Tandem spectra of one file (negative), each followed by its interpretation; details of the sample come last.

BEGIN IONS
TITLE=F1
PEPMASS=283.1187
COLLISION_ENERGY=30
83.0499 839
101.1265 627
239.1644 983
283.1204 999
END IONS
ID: Ion formula probably C14H19O6-. A better scan would help confirm this. The spectrum may be mixed. RT = 4.5 min

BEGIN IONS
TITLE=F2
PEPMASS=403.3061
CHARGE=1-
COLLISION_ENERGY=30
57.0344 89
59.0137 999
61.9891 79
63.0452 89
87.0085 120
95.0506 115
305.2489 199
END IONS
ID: Ion formula probably C22H43O6-. A better scan would help confirm this. Confidence 0.86. The spectrum may be mixed. RT = 4.5 min.
Peak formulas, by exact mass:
- 57.0344: C3H5O-
- 59.0137: C2H3O2-
- 63.0452: C2H7O2-
- 87.0085: C3H3O3-
- 95.0506: C6H7O-
- 305.2489: C20H33O2- loss of C2H10O4

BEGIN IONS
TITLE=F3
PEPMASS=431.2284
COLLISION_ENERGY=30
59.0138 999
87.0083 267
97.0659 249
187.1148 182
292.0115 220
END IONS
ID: Composition C21H35O9-; not identified further. A better scan would help confirm this. Confidence 0.96. The spectrum may be mixed. RT = 4.5 min.
Peak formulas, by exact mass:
- 59.0138: C2H3O2-
- 87.0083: C3H3O3-
- 97.0659: C6H9O-

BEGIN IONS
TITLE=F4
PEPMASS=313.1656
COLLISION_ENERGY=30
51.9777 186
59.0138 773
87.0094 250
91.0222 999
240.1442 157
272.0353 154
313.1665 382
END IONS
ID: Ion formula probably C16H25O6-. A better scan would help confirm this. The spectrum may be mixed. RT = 4.5 min

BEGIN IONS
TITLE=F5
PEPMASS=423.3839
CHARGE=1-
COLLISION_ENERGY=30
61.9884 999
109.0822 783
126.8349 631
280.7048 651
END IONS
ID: Ion formula probably C27H51O3-. A better scan would help confirm this. Some main peaks are unassigned, so the spectrum may be mixed. RT = 4.5 min

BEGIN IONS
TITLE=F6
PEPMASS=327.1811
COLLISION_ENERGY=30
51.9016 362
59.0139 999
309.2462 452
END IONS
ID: Ion formula probably C17H27O6-. Confidence 0.87. The spectrum may be mixed. RT = 4.5 min.
Peak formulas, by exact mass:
- 59.0139: C2H3O2-

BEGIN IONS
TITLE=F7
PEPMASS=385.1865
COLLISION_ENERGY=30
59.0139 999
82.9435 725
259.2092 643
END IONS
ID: Ion formula probably C19H29O8-. A better scan would help confirm this. The spectrum may be mixed. RT = 4.5 min

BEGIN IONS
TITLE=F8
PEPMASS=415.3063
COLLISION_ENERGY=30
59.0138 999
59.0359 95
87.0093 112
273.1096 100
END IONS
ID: Ion formula probably C23H43O6-. Confidence 0.85. The spectrum may be mixed. RT = 4.5 min.
Peak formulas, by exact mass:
- 59.0138: C2H3O2-
- 87.0093: C3H3O3-

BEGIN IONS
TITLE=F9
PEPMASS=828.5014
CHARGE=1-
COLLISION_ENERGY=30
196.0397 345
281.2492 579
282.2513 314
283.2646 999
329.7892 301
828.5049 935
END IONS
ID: [M-H]- of C43H76NO12P; probably CCC=CCC(C=CC1C2CC(OO2)C1CC=CCCCC(=O)OC(COC(=O)CCCCCCCCCCCCCCCCC)COP(=O)(O)OCCN)OO or a near isomer. A better scan would help confirm this. Confidence 0.77. RT = 4.5 min.
Peak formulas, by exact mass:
- 281.2492: C18H33O2-
- 283.2646: C18H35O2-
- 828.5049: C43H75NO12P- (precursor)

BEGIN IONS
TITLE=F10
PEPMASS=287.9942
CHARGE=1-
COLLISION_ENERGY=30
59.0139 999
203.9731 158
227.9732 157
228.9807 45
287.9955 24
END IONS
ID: Neutral losses: C2H4O2 to 227.9732. Tentative formulas, best first: C8H8N3O5P2- 0.61. If right, neutral C8H9N3O5P2, [M-H]-. Under C8H8N3O5P2-: fragments: 227.9732 C6H4N3O3P2-, 203.9731 C4H4N3O3P2-, 59.0139 C2H3O2-. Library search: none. RT = 4.5 min

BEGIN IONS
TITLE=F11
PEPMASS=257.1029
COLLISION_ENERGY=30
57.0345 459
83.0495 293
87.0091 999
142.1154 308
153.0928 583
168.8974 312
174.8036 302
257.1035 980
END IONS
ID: Ion formula probably C12H17O6-. Confidence 0.77. The spectrum may be mixed. RT = 4.5 min.
Peak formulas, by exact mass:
- 57.0345: C3H5O-
- 83.0495: C5H7O- loss of C7H10O5
- 87.0091: C3H3O3- loss of C9H14O3
- 153.0928: C9H13O2- loss of C3H4O4
- 257.1035: C12H17O6- (precursor)
Ranked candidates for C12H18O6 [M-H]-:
- 0.06 2,7-diacetyloctanedioic acid, CC(=O)C(CCCCC(C(C)=O)C(=O)O)C(=O)O
- 0.06 2,6-diacetyl-3-methylheptanedioic acid, CC(=O)C(CCC(C)C(C(C)=O)C(=O)O)C(=O)O
- 0.06 CCCC(=O)CC=C(C(=O)O)C(C)(O)C(=O)OC (in silico)
- 0.82 other

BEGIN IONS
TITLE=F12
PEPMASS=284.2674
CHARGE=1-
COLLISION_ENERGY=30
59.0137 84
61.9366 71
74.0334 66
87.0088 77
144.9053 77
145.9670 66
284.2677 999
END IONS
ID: Composition C18H35O2-; not identified further. The selected precursor is its M+1 isotope peak. RT = 4.5 min

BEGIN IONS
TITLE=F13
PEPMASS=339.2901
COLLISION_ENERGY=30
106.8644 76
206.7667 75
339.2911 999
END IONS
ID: Ion formula probably C21H39O3-. A better scan would help confirm this. RT = 4.5 min

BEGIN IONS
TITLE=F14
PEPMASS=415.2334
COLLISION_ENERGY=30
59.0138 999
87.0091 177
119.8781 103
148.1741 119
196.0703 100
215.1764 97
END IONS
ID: Ion formula probably C21H35O8-. Confidence 0.65. The spectrum may be mixed. RT = 4.5 min.
Peak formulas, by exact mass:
- 59.0138: C2H3O2-
- 87.0091: C3H3O3-

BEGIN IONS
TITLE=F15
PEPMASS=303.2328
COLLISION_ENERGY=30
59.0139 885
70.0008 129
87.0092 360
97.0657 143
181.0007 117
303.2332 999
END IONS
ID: Ion C20H31O2-, likely [M-H]- of C20H32O2; structure open. Likely class: Prenol lipids. Confidence 0.75. The spectrum may be mixed. RT = 4.5 min.
Peak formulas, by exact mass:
- 59.0139: C2H3O2-
- 97.0657: C6H9O-
- 303.2332: C20H31O2- (precursor)

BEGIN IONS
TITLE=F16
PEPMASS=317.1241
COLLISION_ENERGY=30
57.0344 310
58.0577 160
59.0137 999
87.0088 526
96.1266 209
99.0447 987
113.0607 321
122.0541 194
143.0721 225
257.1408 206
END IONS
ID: Ion formula probably C14H21O8-. Confidence 0.57. The spectrum may be mixed. RT = 4.5 min.
Peak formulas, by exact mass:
- 57.0344: C3H5O-
- 59.0137: C2H3O2-
- 87.0088: C3H3O3-
- 99.0447: C5H7O2-
- 113.0607: C6H9O2-
- 143.0721: C7H11O3- loss of C7H10O5

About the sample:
MS platform: Thermo Orbitrap ID-X Tribrid
Method: negative mode lipidomics, C18
Run type: pooled QC
Run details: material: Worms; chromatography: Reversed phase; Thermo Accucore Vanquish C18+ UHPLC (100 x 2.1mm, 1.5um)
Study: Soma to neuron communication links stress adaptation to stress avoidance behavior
